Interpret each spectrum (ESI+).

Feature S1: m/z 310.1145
strong (>30%): 85.029 [C4H5O2+] 136.062 [C5H6N5+]
medium (5-30%): 97.029 [C5H5O2+] 127.039 [C6H7O3+] 175.060 [C7H11O5+] 310.114 [precursor]
Identity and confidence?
Tentatively CC(=O)OC1C(CO)OC(n2cnc3c(N)ncnc32)C1O or a related isomer (C12H15N5O5, [M+H]+). Retention time: 7.1 min.
Candidates for C12H15N5O5 [M+H]+, with the chance of each: CC(=O)OC1C(O)C(CO)OC1n1cnc2c(N)ncnc21 (24%) | CC(=O)OC1C(CO)OC(n2cnc3c(N)ncnc32)C1O (16%) | something else (60%)

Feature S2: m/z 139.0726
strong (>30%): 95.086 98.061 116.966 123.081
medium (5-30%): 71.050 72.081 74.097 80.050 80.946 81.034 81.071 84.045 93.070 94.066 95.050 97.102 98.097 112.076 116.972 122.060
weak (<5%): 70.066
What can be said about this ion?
Tentative composition C4H7N6+. This spectrum alone may not be enough to confirm it. Much of the strong signal is not assigned to this ion. Retention time: 7.1 min.

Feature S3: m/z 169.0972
strong (>30%): 70.066 [C4H8N+] 109.076 [C6H9N2+] 151.087 [C8H11N2O+] 169.097 [precursor]
medium (5-30%): 80.050 [C5H6N+] 98.061 [C5H8NO+] 109.065 [C7H9O+] 111.044 [C6H7O2+] 121.076 [C7H9N2+] 123.044 [C7H7O2+] 125.071 [C6H9N2O+] 128.951 133.028 133.076 [C8H9N2+] 146.961 151.039
weak (<5%): 81.071 [C6H9+] 108.068 123.081 139.087 [C7H11N2O+]
Identity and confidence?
Ion C8H13N2O2+, likely [M+H]+ of C8H12N2O2; structure open. Retention time: 7.2 min.

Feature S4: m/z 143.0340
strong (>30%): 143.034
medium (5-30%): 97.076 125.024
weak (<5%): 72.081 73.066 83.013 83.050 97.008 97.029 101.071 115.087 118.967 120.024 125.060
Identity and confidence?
Composition C6H7O4+; not identified further. Retention time: 7.2 min.

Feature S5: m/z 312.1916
strong (>30%): 70.066 [C4H8N+] 169.134 [C9H17N2O+] 197.128 [C10H17N2O2+]
medium (5-30%): 116.071 [C5H10NO2+] 136.062 312.192 [precursor]
weak (<5%): 72.081 [C4H10N+]
Annotation?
Tentatively Pro-Val-Pro, CC(C)C(NC(=O)C1CCCN1)C(=O)N1CCCC1C(=O)O or a related isomer (C15H25N3O4, [M+H]+). Likely class: Carboxylic acids and derivatives. Retention time: 7.2 min.
Candidates for C15H25N3O4 [M+H]+, with the chance of each: Pro-Val-Pro, CC(C)C(NC(=O)C1CCCN1)C(=O)N1CCCC1C(=O)O (62%) | Val-pro-pro, CC(C)C(N)C(=O)N1CCCC1C(=O)N1CCCC1C(=O)O (6%) | something else (32%)

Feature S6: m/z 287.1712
strong (>30%): 84.081 [C5H10N+] 127.087 [C6H11N2O+] 287.171 [precursor]
medium (5-30%): 86.097 [C5H12N+] 109.076 [C6H9N2+] 126.103 [C6H12N3+] 128.071 [C6H10NO2+] 129.102 [C6H13N2O+] 130.086 [C6H12NO2+] 168.113 [C8H14N3O+] 172.108 [C7H14N3O2+] 182.129 [C9H16N3O+] 196.108 [C9H14N3O2+] 214.119 [C9H16N3O3+] 231.145 [C9H19N4O3+]
weak (<5%): 70.066 [C4H8N+] 72.081 [C4H10N+] 74.061 [C3H8NO+] 126.092 [C7H12NO+] 128.090 144.113 [C6H14N3O+] 153.102 [C8H13N2O+] 155.082 [C7H11N2O2+] 171.113 [C8H15N2O2+] 172.096 189.122 213.134 [C9H17N4O2+] 245.161 [C10H21N4O3+]
What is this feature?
Ion C12H23N4O4+, likely [M+H]+ of C12H22N4O4; structure open. Retention time: 7.2 min.

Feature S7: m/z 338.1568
strong (>30%): 150.077 [C6H8N5+]
medium (5-30%): 86.061 [C4H8NO+] 120.081 [C8H10N+] 128.071 [C6H10NO2+] 192.088 [C8H10N5O+] 338.158 [precursor]
weak (<5%): 191.118
Which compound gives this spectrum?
Ion C13H20N7O4+, likely [M+H]+ of C13H19N7O4; structure open. Likely class: Purine nucleosides. Retention time: 7.2 min.

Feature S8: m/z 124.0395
strong (>30%): 96.045 [C5H6NO+] 124.040 [precursor]
medium (5-30%): 80.050 [C5H6N+] 97.048
weak (<5%): 112.040
Best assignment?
Tentatively nicotinic acid, O=C(O)c1cccnc1 or a related isomer (C6H5NO2, [M+H]+). Likely class: Pyridines and derivatives. Retention time: 7.2 min.
Candidates for C6H5NO2 [M+H]+, with the chance of each: nicotinic acid, O=C(O)c1cccnc1 (42%) | something else (58%)

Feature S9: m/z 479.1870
strong (>30%): 138.055 [C7H8NO2+] 204.087 [C8H14NO5+]
medium (5-30%): 84.045 [C4H6NO+] 96.045 [C5H6NO+] 98.060 [C5H8NO+] 126.055 [C6H8NO2+] 144.066 [C6H10NO3+] 168.065 [C8H10NO3+] 186.076 [C8H12NO4+]
What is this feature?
Likely (NAG)(NAM)-None, CC(=O)NC1C(OC2C(CO)OC(O)C(NC(C)=O)C2OC(C)C(=O)O)OC(CO)C(O)C1O or a close isomer (C19H32N2O13, [M+H-H2O]+). Retention time: 7.3 min.
Candidates, with the chance of each: (NAG)(NAM)-None, CC(=O)NC1C(OC2C(CO)OC(O)C(NC(C)=O)C2OC(C)C(=O)O)OC(CO)C(O)C1O as [M+H-H2O]+ (24%) | (NAG)(anNAM)-None, CC(=O)NC1C(OC2C3COC(O3)C(NC(C)=O)C2OC(C)C(=O)O)OC(CO)C(O)C1O as [M+H]+ (7%) | beta-MurNAc-(1->4)-GlcpNAc, CC(=O)NC1C(O)OC(CO)C(OC2OC(CO)C(O)C(OC(C)C(=O)O)C2NC(C)=O)C1O as [M+H-H2O]+ (7%) | CC(=O)NC1C(OC(=O)C(C)OC2C(O)C(CO)OC(O)C2NC(C)=O)OC(CO)C(O)C1O as [M+H-H2O]+ (3%) | something else (59%)

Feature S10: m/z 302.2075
strong (>30%): 72.081 [C4H10N+] 86.097 [C5H12N+] 185.165 [C10H21N2O+]
medium (5-30%): 84.081 [C5H10N+] 129.102 [C6H13N2O+] 189.123 [C8H17N2O3+] 213.160 [C11H21N2O2+]
weak (<5%): 302.206 [precursor]
What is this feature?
Tentatively Ile-Val-Ala, CCC(C)C(N)C(=O)NC(C(=O)NC(C)C(=O)O)C(C)C or a related isomer (C14H27N3O4, [M+H]+). Retention time: 7.3 min.
Candidates for C14H27N3O4 [M+H]+, with the chance of each: Ile-Val-Ala, CCC(C)C(N)C(=O)NC(C(=O)NC(C)C(=O)O)C(C)C (12%) | Val-Ile-Ala, CCC(C)C(NC(=O)C(N)C(C)C)C(=O)NC(C)C(=O)O (4%) | Leu-Val-Ala, CC(C)CC(N)C(=O)NC(C(=O)NC(C)C(=O)O)C(C)C (3%) | something else (81%)

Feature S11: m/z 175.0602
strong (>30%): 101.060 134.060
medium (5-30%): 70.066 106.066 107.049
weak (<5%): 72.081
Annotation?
Tentative composition C7H11O5+. This scan alone may not settle the call. Retention time: 7.3 min.

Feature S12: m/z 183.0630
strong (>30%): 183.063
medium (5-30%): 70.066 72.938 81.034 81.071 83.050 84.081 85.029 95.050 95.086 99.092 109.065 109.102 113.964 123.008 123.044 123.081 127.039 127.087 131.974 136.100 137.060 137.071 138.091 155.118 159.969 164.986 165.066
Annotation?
Small ions: 137.071 C7H9N2O+, 127.039 C6H7O3+, 85.029 C4H5O2+, 83.050 C5H7O+, 81.071 C6H9+. No formula scored well. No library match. Retention time: 7.3 min.

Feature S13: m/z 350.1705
strong (>30%): 70.066 [C4H8N+] 116.071 [C5H10NO2+]
medium (5-30%): 86.097 [C5H12N+] 136.076 [C8H10NO+] 138.055 [C7H8NO2+] 141.102 [C7H13N2O+] 169.097 [C8H13N2O2+] 207.112 [C11H15N2O2+] 279.134 [C14H19N2O4+] 350.172 [precursor]
weak (<5%): 110.072 [C5H8N3+]
What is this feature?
Likely Ala-Pro-Tyr, CC(N)C(=O)N1CCCC1C(=O)NC(Cc1ccc(O)cc1)C(=O)O or a close isomer (C17H23N3O5, [M+H]+). Retention time: 7.3 min.
Candidates for C17H23N3O5 [M+H]+, with the chance of each: Ala-Pro-Tyr, CC(N)C(=O)N1CCCC1C(=O)NC(Cc1ccc(O)cc1)C(=O)O (73%) | something else (27%)

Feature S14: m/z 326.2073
strong (>30%): 70.066 [C4H8N+] 211.144 [C11H19N2O2+] 213.123 [C10H17N2O3+]
medium (5-30%): 86.097 [C5H12N+] 98.061 [C5H8NO+] 116.071 [C5H10NO2+] 183.149 [C10H19N2O+] 326.207 [precursor]
weak (<5%): 161.107 [C10H13N2+]
Identity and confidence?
Tentatively Ile-Pro-Pro, CCC(C)C(N)C(=O)N1CCCC1C(=O)N1CCCC1C(=O)O or a related isomer (C16H27N3O4, [M+H]+). Likely class: Polypeptides. Retention time: 7.3 min.
Candidates for C16H27N3O4 [M+H]+, with the chance of each: Ile-Pro-Pro, CCC(C)C(N)C(=O)N1CCCC1C(=O)N1CCCC1C(=O)O (57%) | Leu-Pro-Pro, CC(C)CC(N)C(=O)N1CCCC1C(=O)N1CCCC1C(=O)O (13%) | something else (30%)

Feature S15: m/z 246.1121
strong (>30%): 70.066 [C4H8N+] 72.082 [C4H10N+] 121.065 [C8H9O+] 137.071 162.055 [C9H8NO2+] 185.084 [C12H11NO+•] 213.090 216.113 228.113
medium (5-30%): 71.069 84.045 [C4H6NO+] 84.081 [C5H10N+] 86.097 108.045 [C6H6NO+] 110.060 [C6H8NO+] 120.081 [C8H10N+] 121.084 126.055 [C6H8NO2+] 129.102 130.086 [C6H12NO2+] 133.076 138.055 [C7H8NO2+] 146.975 150.078 152.070 [C8H10NO2+] 170.082 [C8H12NO3+] 182.081 [C9H12NO3+] 188.071 [C11H10NO2+]
Which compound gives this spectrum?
Tentative composition C14H16NO3+. Another ion of the same compound would help confirm this. Retention time: 7.3 min.

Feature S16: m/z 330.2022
strong (>30%): 70.066 [C4H8N+] 86.097 [C5H12N+] 116.071 [C5H10NO2+] 217.118 [C9H17N2O4+]
medium (5-30%): 142.123 [C8H16NO+] 183.149 [C10H19N2O+] 187.144 [C9H19N2O2+] 199.108 [C9H15N2O3+] 211.144 [C11H19N2O2+] 215.139 [C10H19N2O3+] 330.202 [precursor]
Identity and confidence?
Tentatively Ile-Pro-Thr, CCC(C)C(N)C(=O)N1CCCC1C(=O)NC(C(=O)O)C(C)O or a related isomer (C15H27N3O5, [M+H]+). Likely class: Carboxylic acids and derivatives. Retention time: 7.4 min.
Candidates for C15H27N3O5 [M+H]+, with the chance of each: Ile-Pro-Thr, CCC(C)C(N)C(=O)N1CCCC1C(=O)NC(C(=O)O)C(C)O (61%) | Leu-Pro-Thr, CC(C)CC(N)C(=O)N1CCCC1C(=O)NC(C(=O)O)C(C)O (12%) | something else (27%)

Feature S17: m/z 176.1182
strong (>30%): 176.118 [precursor]
medium (5-30%): 116.035 130.065 [C9H8N+] 133.064 [C7H7N3+•] 134.071 [C7H8N3+] 158.060
weak (<5%): 70.029 84.045 102.056 112.040 148.076 158.045 164.093
Identity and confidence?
Ion C10H14N3+, likely [M+H]+ of C10H13N3; structure open. Retention time: 7.4 min.

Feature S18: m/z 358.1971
strong (>30%): 70.066 [C4H8N+] 245.113 [C10H17N2O5+]
medium (5-30%): 86.097 [C5H12N+] 116.071 [C5H10NO2+] 183.149 [C10H19N2O+] 211.144 [C11H19N2O2+] 358.197 [precursor]
weak (<5%): 148.060 [C5H10NO4+]
What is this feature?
Tentatively Ile-Pro-Glu, CCC(C)C(N)C(=O)N1CCCC1C(=O)NC(CCC(=O)O)C(=O)O or a related isomer (C16H27N3O6, [M+H]+). Retention time: 7.4 min.
Candidates for C16H27N3O6 [M+H]+, with the chance of each: Ile-Pro-Glu, CCC(C)C(N)C(=O)N1CCCC1C(=O)NC(CCC(=O)O)C(=O)O (13%) | Leu-Pro-Glu, CC(C)CC(N)C(=O)N1CCCC1C(=O)NC(CCC(=O)O)C(=O)O (10%) | something else (77%)

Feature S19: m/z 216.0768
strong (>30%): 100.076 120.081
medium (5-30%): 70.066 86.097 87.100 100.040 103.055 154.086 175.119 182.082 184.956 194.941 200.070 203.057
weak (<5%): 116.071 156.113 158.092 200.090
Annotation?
Candidate ion formulas, none certain: C11H10N3O2+ (42% of fragment height). Under C11H10N3O2+: fragments: 120.081 C8H10N+, 103.055 C8H7+, 100.040 C4H6NO2+. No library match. Retention time: 7.4 min.

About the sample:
MS platform: Q Exactive
Medium: YMS
Run type: medium control
Extract: methanol
Title: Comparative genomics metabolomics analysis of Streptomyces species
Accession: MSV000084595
